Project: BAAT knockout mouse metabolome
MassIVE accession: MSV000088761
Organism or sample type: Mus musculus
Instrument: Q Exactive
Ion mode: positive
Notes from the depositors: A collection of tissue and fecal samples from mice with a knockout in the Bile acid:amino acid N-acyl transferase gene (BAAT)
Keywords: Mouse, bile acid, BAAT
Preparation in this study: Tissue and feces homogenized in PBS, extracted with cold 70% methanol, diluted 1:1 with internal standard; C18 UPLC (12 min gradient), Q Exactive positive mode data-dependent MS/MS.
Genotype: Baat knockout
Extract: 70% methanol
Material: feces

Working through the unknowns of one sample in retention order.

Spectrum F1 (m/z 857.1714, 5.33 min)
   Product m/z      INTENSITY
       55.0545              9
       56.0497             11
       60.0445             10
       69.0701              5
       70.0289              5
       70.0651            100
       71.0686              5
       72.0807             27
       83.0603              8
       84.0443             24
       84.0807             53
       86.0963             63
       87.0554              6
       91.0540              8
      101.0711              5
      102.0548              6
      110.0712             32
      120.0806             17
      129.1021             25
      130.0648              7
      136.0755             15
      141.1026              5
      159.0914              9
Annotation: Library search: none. No confident formula. Low-mass fragments fit 159.0914 C10H11N2+, 136.0755 C8H10NO+, 130.0648 C9H8N+, 110.0712 C5H8N3+, 102.0548 C4H8NO2+, 91.0540 C7H7+, 87.0554 C3H7N2O+, 86.0963 C5H12N+, 84.0807 C5H10N+, 84.0443 C4H6NO+, 83.0603 C4H7N2+, 72.0807 C4H10N+, 70.0651 C4H8N+, 60.0445 C2H6NO+, 56.0497 C3H6N+, 55.0545 C4H7+.

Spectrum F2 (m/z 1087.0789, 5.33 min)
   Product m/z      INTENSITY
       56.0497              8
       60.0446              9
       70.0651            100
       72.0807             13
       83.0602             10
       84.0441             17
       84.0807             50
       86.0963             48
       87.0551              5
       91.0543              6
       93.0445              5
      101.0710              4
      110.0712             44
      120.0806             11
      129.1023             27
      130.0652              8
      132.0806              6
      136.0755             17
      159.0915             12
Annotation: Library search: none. No confident formula. Low-mass fragments fit 159.0915 C10H11N2+, 136.0755 C8H10NO+, 132.0806 C9H10N+, 130.0652 C9H8N+, 110.0712 C5H8N3+, 93.0445 C5H5N2+, 91.0543 C7H7+, 86.0963 C5H12N+, 84.0807 C5H10N+, 84.0441 C4H6NO+, 83.0602 C4H7N2+, 72.0807 C4H10N+, 70.0651 C4H8N+, 60.0446 C2H6NO+, 56.0497 C3H6N+.

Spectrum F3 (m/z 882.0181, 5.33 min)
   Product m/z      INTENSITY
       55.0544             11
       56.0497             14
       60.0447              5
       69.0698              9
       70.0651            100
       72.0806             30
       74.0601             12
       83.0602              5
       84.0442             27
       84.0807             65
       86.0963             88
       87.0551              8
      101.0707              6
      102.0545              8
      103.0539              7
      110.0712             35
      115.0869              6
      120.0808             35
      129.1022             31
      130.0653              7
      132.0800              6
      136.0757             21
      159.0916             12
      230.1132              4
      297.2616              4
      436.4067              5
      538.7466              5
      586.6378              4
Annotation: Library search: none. No confident formula. Low-mass fragments fit 159.0916 C10H11N2+, 136.0757 C8H10NO+, 130.0653 C9H8N+, 115.0869 C5H11N2O+, 110.0712 C5H8N3+, 103.0539 C8H7+, 102.0545 C4H8NO2+, 101.0707 C4H9N2O+, 87.0551 C3H7N2O+, 86.0963 C5H12N+, 84.0807 C5H10N+, 84.0442 C4H6NO+, 83.0602 C4H7N2+, 74.0601 C3H8NO+, 72.0806 C4H10N+, 70.0651 C4H8N+, 69.0698 C5H9+, 56.0497 C3H6N+, 55.0544 C4H7+.
